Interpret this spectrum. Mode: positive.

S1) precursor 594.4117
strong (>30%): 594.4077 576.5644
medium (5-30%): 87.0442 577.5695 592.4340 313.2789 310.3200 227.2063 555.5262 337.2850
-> Fragments with one fitting formula: 87.0442 C4H7O2+. Formula: undetermined. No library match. Retention 9.5 min.

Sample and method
Source: Homo sapiens
MS platform: maXis
Study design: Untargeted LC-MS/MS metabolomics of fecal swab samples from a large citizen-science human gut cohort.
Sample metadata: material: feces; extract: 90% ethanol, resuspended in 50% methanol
Study: AmericanGut3K dataset
Tags: Fecal
